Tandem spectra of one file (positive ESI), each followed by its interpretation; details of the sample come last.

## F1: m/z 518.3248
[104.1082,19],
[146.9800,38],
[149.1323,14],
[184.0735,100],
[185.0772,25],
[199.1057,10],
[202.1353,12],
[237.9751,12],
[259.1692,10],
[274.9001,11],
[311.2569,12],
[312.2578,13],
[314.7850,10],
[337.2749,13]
A weak lead: LPC 18:3, C26H48NO7P, [M+H]+. Confidence 0.58. Retention time: 6.3 min.
Peaks:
149.1323 = C11H17+
259.1692 = C17H23O2+
311.2569 = C19H35O3+
337.2749 = C21H37O3+

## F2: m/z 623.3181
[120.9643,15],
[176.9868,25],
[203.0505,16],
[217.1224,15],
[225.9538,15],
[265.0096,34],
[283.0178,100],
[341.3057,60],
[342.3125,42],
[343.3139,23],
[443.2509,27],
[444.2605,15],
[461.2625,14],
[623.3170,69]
Probably LPI 18:0, C27H53O12P, as [M+Na]+. Confidence 0.75. Retention time: 7.1 min.
Peaks:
217.1224 = C14H17O2+
283.0178 = C6H13NaO9P+
341.3057 = C21H41O3+
443.2509 = C21H41NaO6P+
461.2625 = C21H43NaO7P+
623.3170 = precursor

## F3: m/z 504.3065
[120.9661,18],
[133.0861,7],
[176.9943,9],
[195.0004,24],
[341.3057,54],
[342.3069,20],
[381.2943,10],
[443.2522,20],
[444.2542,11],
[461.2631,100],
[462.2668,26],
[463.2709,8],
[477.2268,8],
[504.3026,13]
A weak lead: LPE 18:0, C23H48NO7P, [M+Na]+. Confidence 0.61. Retention time: 7.3 min.
Peaks:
133.0861 = C6H13O3+
341.3057 = C21H41O3+
443.2522 = C21H41NaO6P+
461.2631 = C21H43NaO7P+
504.3026 = precursor

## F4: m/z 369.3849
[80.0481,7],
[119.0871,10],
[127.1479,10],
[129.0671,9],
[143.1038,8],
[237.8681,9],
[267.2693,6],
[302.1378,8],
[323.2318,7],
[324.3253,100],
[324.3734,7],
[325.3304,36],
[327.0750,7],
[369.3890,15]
Ion formula probably C23H49N2O+. Confidence 0.63. Retention time: 7.7 min.
Ranked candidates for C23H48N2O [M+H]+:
Stearamidopropyl dimethylamine, CCCCCCCCCCCCCCCCCC(=O)NCCCN(C)C: 38%
N-[3-(dimethylamino)propyl]-16-methylheptadecanamide, CC(C)CCCCCCCCCCCCCCC(=O)NCCCN(C)C: 6%
something else: 56%
Peaks:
127.1479 = C9H19+
267.2693 = C18H35O+
324.3253 = C21H42NO+

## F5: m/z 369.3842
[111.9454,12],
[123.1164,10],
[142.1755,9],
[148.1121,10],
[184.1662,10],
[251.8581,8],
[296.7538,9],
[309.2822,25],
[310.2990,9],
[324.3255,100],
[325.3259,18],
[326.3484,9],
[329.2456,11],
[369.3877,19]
Ion formula probably C23H49N2O+. Confidence 0.51. Retention time: 7.8 min.
Ranked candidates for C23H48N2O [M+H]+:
Stearamidopropyl dimethylamine, CCCCCCCCCCCCCCCCCC(=O)NCCCN(C)C: 32%
N-[3-(dimethylamino)propyl]-16-methylheptadecanamide, CC(C)CCCCCCCCCCCCCCC(=O)NCCCN(C)C: 8%
N-[1-(dimethylamino)propan-2-yl]octadecanamide, CCCCCCCCCCCCCCCCCC(=O)NC(C)CN(C)C: 4%
something else: 56%
Peaks:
123.1164 = C9H15+
324.3255 = C21H42NO+
369.3877 = precursor

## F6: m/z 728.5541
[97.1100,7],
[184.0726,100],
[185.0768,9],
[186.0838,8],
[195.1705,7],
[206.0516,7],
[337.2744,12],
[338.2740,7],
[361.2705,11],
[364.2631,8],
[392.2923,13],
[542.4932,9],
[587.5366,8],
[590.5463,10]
Ion formula probably C41H79NO7P+. Confidence 0.58. Retention time: 8.3 min.
Peaks:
337.2744 = C21H37O3+
364.2631 = C25H34NO+
542.4932 = C36H64NO2+
587.5366 = C39H71O3+
590.5463 = C38H72NO3+

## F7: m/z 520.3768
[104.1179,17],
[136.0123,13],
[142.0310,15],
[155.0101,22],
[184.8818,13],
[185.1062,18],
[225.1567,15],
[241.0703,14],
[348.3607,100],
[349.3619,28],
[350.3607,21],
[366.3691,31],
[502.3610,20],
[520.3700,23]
Ion formula probably C27H55NO6P+. This scan alone may not settle the call. Retention time: 8.4 min.

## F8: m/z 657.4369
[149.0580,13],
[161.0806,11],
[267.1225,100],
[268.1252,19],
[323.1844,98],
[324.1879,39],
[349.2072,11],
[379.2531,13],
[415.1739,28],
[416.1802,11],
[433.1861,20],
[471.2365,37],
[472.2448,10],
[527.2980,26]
[M+H]+ of C39H60O8; best candidate, uncertain: CC(C)(C)c1cc(CCC(=O)OCC(CO)(CO)COC(=O)CCc2cc(C(C)(C)C)c(O)c(C(C)(C)C)c2)cc(C(C)(C)C)c1O. Class: Benzene and substituted derivatives. Confidence 0.61. Retention time: 8.5 min.
Ranked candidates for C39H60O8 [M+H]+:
CC(C)(C)c1cc(CCC(=O)OCC(CO)(CO)COC(=O)CCc2cc(C(C)(C)C)c(O)c(C(C)(C)C)c2)cc(C(C)(C)C)c1O: 61%
CC(C)(C)c1cc(CCC(=O)OCC(C)(COC(=O)CCc2cc(C(C)(C)C)c(O)c(C(C)(C)C)c2)C(O)O)cc(C(C)(C)C)c1O: 7%
something else: 32%
Peaks:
161.0806 = C7H13O4+
267.1225 = C14H19O5+
323.1844 = C18H27O5+
415.1739 = C23H27O7+
433.1861 = C23H29O8+
471.2365 = C27H35O7+
472.2448 = C27H36O7+•
527.2980 = C31H43O7+

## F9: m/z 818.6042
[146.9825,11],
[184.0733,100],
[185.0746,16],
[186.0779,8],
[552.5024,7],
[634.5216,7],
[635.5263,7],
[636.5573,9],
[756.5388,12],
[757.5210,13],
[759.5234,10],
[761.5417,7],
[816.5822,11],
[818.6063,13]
Probably PC O-40:7, C48H84NO7P, as [M+H]+. Confidence 0.75. Retention time: 9.0 min.

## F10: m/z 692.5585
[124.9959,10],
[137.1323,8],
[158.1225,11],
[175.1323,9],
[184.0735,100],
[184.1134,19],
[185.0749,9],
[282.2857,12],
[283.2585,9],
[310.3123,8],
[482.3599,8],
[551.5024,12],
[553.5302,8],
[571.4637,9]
Probably PC O-30:0, C38H78NO7P, as [M+H]+. Confidence 0.75. Retention time: 9.4 min.
Peaks:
137.1323 = C10H17+
175.1323 = C9H19O3+
482.3599 = C24H53NO6P+
551.5024 = C35H67O4+

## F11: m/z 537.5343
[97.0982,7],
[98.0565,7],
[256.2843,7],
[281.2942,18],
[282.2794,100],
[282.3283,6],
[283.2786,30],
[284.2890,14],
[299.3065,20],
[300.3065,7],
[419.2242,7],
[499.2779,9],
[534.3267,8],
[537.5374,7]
[M+H]+ of C34H68N2O2; a weak lead is N-[2-(hexadecanoylamino)ethyl]hexadecanamide, CCCCCCCCCCCCCCCC(=O)NCCNC(=O)CCCCCCCCCCCCCCC or something close to it. Confidence 0.62. Retention time: 10.5 min.
Ranked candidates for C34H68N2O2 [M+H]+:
N-[2-(hexadecanoylamino)ethyl]hexadecanamide, CCCCCCCCCCCCCCCC(=O)NCCNC(=O)CCCCCCCCCCCCCCC: 62%
something else: 38%
Peaks:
281.2942 = C18H37N2+
282.2794 = C18H36NO+
299.3065 = C18H39N2O+
537.5374 = precursor

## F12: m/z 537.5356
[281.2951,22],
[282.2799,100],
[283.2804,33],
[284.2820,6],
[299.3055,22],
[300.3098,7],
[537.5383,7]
[M+H]+ of C34H68N2O2; a weak lead is N-[2-(hexadecanoylamino)ethyl]hexadecanamide, CCCCCCCCCCCCCCCC(=O)NCCNC(=O)CCCCCCCCCCCCCCC or something close to it. Confidence 0.65. Retention time: 10.6 min.
Ranked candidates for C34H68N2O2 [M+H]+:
N-[2-(hexadecanoylamino)ethyl]hexadecanamide, CCCCCCCCCCCCCCCC(=O)NCCNC(=O)CCCCCCCCCCCCCCC: 65%
something else: 35%
Peaks:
281.2951 = C18H37N2+
282.2799 = C18H36NO+
299.3055 = C18H39N2O+
537.5383 = precursor

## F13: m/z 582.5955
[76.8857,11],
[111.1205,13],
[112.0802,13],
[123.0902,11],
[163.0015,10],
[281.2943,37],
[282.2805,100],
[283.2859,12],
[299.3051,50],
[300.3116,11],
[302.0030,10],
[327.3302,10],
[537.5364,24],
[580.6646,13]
Ion formula probably C36H76N3O2+. Another ion of the same compound would help confirm this. Retention time: 10.7 min.

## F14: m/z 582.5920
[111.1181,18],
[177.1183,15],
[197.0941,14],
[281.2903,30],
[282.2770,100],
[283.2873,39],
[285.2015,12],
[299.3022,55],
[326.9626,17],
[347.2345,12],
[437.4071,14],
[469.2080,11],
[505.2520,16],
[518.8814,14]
Ion formula probably C36H76N3O2+. Another ion of the same compound would help confirm this. Some main peaks are unassigned, so the spectrum may be mixed. Retention time: 10.8 min.

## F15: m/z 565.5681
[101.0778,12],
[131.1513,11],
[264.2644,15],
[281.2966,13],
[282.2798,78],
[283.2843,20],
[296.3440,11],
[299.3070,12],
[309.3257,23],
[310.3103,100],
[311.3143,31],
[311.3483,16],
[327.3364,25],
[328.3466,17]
Ion formula probably C36H73N2O2+. Confidence 0.58. Retention time: 11.1 min.
Ranked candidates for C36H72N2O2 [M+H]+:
N-[2-(hexadecanoylamino)ethyl]octadecanamide, CCCCCCCCCCCCCCCCCC(=O)NCCNC(=O)CCCCCCCCCCCCCCC: 18%
N-[4-(hexadecanoylamino)butyl]hexadecanamide, CCCCCCCCCCCCCCCC(=O)NCCCCNC(=O)CCCCCCCCCCCCCCC: 13%
something else: 69%
Peaks:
282.2798 = C18H36NO+
299.3070 = C18H39N2O+
309.3257 = C20H41N2+
310.3103 = C20H40NO+
327.3364 = C20H43N2O+

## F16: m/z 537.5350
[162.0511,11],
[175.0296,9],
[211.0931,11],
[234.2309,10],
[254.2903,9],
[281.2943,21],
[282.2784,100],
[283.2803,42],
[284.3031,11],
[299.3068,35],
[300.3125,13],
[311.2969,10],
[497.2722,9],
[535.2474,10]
Ion formula probably C34H69N2O2+. Confidence 0.58. Retention time: 11.1 min.
Ranked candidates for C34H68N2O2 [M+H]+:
N-[2-(hexadecanoylamino)ethyl]hexadecanamide, CCCCCCCCCCCCCCCC(=O)NCCNC(=O)CCCCCCCCCCCCCCC: 29%
something else: 71%
Peaks:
281.2943 = C18H37N2+
282.2784 = C18H36NO+
299.3068 = C18H39N2O+

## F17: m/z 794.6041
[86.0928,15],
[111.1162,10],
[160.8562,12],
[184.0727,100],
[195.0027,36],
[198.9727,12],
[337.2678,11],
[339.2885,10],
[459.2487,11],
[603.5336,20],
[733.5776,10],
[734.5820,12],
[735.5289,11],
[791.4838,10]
Probably PC O-38:5, C46H84NO7P, as [M+H]+. Confidence 0.75. Retention time: 11.2 min.
Peaks:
111.1162 = C8H15+
339.2885 = C21H39O3+
459.2487 = C23H40O7P+
603.5336 = C39H71O4+
734.5820 = C44H81NO5P+
735.5289 = C43H76O7P+

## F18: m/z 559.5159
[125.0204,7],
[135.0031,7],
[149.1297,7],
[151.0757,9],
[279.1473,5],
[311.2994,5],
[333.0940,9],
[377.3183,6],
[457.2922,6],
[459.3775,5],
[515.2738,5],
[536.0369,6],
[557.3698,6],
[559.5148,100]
Ion formula C34H68N2NaO2+; adduct and structure open. Another ion of the same compound would help confirm this. Retention time: 11.2 min.

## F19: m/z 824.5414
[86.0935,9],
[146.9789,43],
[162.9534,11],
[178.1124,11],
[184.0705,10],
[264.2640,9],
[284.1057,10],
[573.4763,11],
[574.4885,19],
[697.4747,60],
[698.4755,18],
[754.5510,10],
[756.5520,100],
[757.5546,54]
Ion formula probably C43H80NNaO10P+. Another ion of the same compound would help confirm this. Confidence 0.59. Retention time: 12.7 min.
Peaks:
146.9789 = C3HNO6+•
697.4747 = C37H71NaO8P+

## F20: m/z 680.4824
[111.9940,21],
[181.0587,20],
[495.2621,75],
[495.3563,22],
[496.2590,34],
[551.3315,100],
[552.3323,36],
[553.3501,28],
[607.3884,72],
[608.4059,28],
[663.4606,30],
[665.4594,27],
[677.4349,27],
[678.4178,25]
Ion formula probably C42H67NO4P+. This scan alone may not settle the call. Retention time: 12.9 min.

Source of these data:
Source: Homo sapiens
Acquired on: maXis
Clinical group: non-cystic fibrosis
Method: maXis
Time: day -66
Material: sputum
Study: Rapid Response non-CF1
